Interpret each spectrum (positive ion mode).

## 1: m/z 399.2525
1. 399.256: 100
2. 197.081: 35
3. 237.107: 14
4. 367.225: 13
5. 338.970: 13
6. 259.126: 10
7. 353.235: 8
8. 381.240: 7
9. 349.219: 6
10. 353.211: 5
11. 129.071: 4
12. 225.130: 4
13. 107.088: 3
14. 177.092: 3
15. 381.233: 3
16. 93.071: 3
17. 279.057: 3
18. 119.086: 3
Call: Losses from the precursor: C2H6O to 353.211. Fragments with one fitting formula: 119.086 C9H11+. Observed at 9.5 min.

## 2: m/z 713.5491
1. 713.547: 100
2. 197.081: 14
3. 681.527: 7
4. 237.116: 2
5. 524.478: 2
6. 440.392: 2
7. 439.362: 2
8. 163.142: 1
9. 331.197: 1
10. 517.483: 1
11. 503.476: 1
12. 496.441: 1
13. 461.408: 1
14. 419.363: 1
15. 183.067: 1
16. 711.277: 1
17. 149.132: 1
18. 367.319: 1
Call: Losses from the precursor: CH4O to 681.527. Fragments with one fitting formula: 149.132 C11H17+. Observed at 9.5 min.

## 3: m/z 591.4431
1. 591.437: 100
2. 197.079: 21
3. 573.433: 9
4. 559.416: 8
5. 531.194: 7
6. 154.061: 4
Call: Losses from the precursor: H2O to 573.433. Fragments with one fitting formula: 154.061 C6H8N3O2+. Observed at 9.5 min.

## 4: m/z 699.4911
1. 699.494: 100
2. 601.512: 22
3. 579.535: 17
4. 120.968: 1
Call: The ion is C37H73NaO8P+. Observed at 9.6 min.

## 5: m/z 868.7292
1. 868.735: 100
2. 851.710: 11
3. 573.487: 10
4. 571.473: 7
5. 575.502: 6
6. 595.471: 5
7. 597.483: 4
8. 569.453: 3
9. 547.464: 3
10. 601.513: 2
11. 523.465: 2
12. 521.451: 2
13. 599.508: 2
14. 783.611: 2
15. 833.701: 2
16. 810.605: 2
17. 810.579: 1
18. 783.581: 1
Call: Tentative composition C55H96NO6+. The selected precursor is its M+2 isotope peak. Observed at 9.8 min.

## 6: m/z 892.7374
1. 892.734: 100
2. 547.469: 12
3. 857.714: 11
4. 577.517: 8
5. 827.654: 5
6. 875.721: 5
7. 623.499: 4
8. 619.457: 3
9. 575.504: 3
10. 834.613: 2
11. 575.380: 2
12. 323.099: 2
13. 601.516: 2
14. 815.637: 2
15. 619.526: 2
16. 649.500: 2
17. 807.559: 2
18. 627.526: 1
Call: The ion is C57H98NO6+. Observed at 9.9 min.

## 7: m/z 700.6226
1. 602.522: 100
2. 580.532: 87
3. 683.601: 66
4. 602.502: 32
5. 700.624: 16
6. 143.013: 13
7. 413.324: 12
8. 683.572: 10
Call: Tentative composition C42H86NO4S+. A better scan would help confirm this. Observed at 10.0 min.

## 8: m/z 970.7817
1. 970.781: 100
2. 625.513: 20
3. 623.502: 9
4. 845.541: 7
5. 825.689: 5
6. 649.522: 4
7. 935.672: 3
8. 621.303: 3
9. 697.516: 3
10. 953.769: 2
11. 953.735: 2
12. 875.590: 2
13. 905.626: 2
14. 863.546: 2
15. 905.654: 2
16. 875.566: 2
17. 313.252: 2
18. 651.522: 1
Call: The ion is C63H104NO6+. Observed at 10.1 min.

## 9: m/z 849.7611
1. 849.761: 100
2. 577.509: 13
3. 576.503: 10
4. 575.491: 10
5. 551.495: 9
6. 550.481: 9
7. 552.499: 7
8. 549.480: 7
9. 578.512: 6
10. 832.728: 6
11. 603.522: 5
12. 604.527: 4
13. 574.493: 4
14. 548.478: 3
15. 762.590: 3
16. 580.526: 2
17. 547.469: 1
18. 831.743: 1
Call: Tentative composition C52H101N2O6+. This ion alone may not settle the call. Confidence 0.82. Observed at 10.2 min.
Annotated peaks: m/z 547.469 C30H63N2O6+ | m/z 550.481 C34H64NO4+ | m/z 552.499 C34H66NO4+ | m/z 575.491 C36H65NO4+• | m/z 577.509 C36H67NO4+• | m/z 603.522 C38H69NO4+• | m/z 849.761 C52H101N2O6+ precursor

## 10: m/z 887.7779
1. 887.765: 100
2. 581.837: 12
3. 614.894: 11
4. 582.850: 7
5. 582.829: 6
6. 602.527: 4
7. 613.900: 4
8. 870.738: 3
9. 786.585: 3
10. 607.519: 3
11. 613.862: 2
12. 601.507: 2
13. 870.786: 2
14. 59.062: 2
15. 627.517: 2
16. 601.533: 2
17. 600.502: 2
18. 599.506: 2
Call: Tentative composition C55H103N2O6+. This ion alone may not settle the call. Observed at 10.2 min.

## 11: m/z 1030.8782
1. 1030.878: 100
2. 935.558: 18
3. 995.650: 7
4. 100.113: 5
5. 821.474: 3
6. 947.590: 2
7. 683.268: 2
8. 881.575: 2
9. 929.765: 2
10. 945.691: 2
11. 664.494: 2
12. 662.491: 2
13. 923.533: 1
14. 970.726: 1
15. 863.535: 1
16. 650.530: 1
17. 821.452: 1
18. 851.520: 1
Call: Tentative composition C67H116NO6+. Observed at 10.3 min.

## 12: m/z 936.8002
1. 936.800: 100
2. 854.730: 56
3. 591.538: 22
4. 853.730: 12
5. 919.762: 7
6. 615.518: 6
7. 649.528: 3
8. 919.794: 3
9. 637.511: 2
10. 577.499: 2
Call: The ion is C60H106NO6+. A better scan would help confirm this. Observed at 10.3 min.

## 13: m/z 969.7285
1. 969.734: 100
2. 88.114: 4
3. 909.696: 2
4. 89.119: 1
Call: The ion is C61H102KO6+. This ion alone may not settle the call. Observed at 10.3 min.

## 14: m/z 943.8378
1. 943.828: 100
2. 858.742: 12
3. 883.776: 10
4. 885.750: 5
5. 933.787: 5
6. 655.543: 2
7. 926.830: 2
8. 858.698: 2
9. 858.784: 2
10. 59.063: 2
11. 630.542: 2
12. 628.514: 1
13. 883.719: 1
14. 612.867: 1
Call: Tentative composition C59H111N2O6+. This ion alone may not settle the call. Observed at 10.7 min.

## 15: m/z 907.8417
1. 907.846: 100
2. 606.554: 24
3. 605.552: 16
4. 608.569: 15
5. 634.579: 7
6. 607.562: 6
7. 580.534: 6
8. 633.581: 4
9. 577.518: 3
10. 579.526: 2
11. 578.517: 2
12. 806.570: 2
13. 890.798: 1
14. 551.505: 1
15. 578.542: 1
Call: Tentative composition C56H111N2O6+. This ion alone may not settle the call. Observed at 10.9 min.

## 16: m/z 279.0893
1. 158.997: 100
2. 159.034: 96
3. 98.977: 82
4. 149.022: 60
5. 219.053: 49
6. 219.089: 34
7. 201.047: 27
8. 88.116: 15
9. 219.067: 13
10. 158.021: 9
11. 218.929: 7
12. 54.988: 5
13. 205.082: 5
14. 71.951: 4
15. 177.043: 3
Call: Likely metal adduct ion. Confidence 0.56. Observed at 11.0 min.

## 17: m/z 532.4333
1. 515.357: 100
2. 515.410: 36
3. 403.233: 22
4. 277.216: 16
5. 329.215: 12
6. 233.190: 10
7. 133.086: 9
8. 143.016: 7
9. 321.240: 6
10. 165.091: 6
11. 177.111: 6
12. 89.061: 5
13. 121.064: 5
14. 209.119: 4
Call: Losses from the precursor: NH3 to 515.410. Fragments with one fitting formula: 133.086 C6H13O3+. Observed at 12.1 min.

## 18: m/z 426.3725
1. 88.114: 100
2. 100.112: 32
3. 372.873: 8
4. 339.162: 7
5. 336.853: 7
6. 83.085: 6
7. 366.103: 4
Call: Fragments with one fitting formula: 100.112 C6H14N+, 83.085 C6H11+. Observed at 12.3 min.

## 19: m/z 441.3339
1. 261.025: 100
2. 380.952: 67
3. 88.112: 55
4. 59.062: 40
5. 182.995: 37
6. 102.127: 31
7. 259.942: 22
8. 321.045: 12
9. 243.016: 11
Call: Fragments with one fitting formula: 102.127 C6H16N+, 88.112 C5H14N+. Observed at 14.4 min.

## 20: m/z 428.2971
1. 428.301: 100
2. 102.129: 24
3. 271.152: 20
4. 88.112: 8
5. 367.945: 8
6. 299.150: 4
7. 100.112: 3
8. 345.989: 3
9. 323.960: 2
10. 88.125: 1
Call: Ranked ion formulas (unconfirmed): C27H42NOS+ (61% of fragment height). Fragments with one fitting formula: 102.129 C6H16N+, 100.112 C6H14N+, 88.112 C5H14N+. Observed at 14.9 min.

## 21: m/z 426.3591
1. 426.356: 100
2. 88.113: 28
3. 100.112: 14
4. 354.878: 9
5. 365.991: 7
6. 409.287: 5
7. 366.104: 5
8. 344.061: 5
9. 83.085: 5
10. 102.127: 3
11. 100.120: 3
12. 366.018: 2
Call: Fragments with one fitting formula: 100.112 C6H14N+, 88.113 C5H14N+, 83.085 C6H11+. Observed at 15.6 min.

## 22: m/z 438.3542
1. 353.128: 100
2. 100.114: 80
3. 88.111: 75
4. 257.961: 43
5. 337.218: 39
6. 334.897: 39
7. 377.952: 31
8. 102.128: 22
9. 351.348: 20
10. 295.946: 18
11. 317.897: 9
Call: Fragments with one fitting formula: 102.128 C6H16N+, 88.111 C5H14N+. Observed at 16.5 min.

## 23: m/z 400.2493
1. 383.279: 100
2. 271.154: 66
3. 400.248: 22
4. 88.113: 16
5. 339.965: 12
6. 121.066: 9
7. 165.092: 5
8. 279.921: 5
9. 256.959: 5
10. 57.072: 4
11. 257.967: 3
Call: Fragments with one fitting formula: 165.092 C10H13O2+, 121.066 C8H9O+, 88.113 C5H14N+. Observed at 16.8 min.

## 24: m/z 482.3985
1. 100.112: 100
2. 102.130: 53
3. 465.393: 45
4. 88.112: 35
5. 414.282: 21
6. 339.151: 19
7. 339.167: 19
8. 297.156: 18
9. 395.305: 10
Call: Fragments with one fitting formula: 100.112 C6H14N+, 88.112 C5H14N+. Observed at 16.8 min.

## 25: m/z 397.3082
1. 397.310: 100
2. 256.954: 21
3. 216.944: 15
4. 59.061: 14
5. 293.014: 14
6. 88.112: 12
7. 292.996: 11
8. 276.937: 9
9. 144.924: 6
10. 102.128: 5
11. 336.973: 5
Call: Fragments with one fitting formula: 102.128 C6H16N+, 88.112 C5H14N+. Observed at 17.8 min.

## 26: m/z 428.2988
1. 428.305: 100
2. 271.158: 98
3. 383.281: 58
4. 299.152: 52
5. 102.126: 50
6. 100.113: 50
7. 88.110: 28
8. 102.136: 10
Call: Losses from the precursor: CH3NO to 383.281. Fragments with one fitting formula: 100.113 C6H14N+. Observed at 17.9 min.

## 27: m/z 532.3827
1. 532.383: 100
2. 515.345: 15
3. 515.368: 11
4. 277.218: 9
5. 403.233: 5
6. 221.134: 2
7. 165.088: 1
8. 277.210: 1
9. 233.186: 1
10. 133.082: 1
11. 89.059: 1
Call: The ion is C28H54NO8+. A better scan would help confirm this. Observed at 18.2 min.

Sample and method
Species: Rattus norvegicus
Study design: Rats selectively bred for low (LCR) or high (HCR) running capacity were sampled at rest or after 10 minutes of exercise. Mitochondria isolated from gastrocnemius muscle were profiled by lipidomics-style LC-MS. The design compares exercise versus rest and the two lines.
Treatment: rest (no exercise)
Material: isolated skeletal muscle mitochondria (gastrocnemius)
Method: positive mode
Strain: high capacity runner (HCR)
Project: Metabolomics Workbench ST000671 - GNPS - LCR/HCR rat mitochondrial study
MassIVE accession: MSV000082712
